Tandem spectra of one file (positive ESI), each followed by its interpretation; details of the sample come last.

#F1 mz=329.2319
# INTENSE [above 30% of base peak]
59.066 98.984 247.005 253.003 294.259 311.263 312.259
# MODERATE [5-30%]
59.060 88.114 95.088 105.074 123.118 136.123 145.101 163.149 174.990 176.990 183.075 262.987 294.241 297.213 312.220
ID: Low-mass fragments fit 59.060 C2H7N2+. RT = 68 s

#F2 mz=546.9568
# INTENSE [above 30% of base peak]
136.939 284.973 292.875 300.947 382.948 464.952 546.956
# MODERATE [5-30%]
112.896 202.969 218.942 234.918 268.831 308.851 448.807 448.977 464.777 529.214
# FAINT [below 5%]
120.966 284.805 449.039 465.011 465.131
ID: Reads as inorganic or metal-containing ion. RT = 28 s

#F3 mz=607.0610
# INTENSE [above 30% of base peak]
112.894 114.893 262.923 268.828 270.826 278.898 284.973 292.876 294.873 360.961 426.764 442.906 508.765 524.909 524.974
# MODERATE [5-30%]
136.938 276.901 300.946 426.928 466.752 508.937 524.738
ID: Reads as inorganic or metal-containing ion. RT = 23 s

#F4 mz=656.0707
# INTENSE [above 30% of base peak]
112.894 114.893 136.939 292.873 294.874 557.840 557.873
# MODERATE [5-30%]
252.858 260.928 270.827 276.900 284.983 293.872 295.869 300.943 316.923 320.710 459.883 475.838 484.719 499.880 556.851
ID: Reads as inorganic or metal-containing ion. RT = 23 s

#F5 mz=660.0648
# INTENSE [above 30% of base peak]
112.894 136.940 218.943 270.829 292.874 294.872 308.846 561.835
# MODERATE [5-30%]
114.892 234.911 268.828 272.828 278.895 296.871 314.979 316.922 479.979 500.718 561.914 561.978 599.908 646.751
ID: Reads as inorganic or metal-containing ion. RT = 23 s

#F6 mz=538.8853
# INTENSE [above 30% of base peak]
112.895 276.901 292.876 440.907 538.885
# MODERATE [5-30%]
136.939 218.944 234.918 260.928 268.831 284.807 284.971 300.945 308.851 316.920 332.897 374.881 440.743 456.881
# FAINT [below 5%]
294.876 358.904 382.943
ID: Reads as inorganic or metal-containing ion. RT = 25 s

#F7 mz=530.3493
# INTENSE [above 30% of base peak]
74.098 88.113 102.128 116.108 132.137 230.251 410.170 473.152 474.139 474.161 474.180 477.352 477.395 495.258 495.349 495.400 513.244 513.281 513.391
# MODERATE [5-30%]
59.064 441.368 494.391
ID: Low-mass fragments fit 102.128 C6H16N+, 88.113 C5H14N+. RT = 53 s

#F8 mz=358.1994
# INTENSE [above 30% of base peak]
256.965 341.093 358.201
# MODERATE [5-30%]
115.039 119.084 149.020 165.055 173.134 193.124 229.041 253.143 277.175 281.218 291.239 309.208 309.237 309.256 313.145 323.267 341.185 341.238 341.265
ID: Low-mass fragments fit 115.039 C5H7O3+. RT = 66 s

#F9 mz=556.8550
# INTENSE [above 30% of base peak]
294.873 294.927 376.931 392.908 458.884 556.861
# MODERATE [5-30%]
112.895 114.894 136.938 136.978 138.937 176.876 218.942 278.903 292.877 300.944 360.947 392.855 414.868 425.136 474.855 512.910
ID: Reads as inorganic or metal-containing ion. RT = 28 s

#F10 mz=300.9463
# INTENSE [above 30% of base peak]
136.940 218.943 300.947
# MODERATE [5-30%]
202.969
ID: Reads as inorganic or metal-containing ion. RT = 27 s

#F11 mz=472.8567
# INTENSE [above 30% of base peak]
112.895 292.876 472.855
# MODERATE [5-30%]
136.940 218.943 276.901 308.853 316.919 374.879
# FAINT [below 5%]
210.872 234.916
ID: Reads as inorganic or metal-containing ion. RT = 27 s

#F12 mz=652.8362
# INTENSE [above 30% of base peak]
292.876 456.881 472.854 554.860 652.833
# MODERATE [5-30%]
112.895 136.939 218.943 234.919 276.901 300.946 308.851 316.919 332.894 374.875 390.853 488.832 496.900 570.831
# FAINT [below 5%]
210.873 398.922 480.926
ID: Reads as inorganic or metal-containing ion. RT = 26 s

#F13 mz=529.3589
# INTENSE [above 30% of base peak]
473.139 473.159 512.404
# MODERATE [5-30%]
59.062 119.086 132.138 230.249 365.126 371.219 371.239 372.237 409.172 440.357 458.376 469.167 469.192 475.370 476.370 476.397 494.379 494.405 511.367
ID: Low-mass fragments fit 132.138 C7H18NO+, 119.086 C9H11+. RT = 59 s

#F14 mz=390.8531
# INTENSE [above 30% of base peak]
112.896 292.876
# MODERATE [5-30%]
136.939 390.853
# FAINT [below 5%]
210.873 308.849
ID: Reads as inorganic or metal-containing ion. RT = 24 s

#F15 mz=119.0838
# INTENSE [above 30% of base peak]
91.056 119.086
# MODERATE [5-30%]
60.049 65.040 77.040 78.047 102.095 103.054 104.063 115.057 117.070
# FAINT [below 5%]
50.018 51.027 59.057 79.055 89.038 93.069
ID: Low-mass fragments fit 117.070 C9H9+, 103.054 C8H7+. RT = 37 s

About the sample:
Run type: pooled QC
Method: positive mode
Project: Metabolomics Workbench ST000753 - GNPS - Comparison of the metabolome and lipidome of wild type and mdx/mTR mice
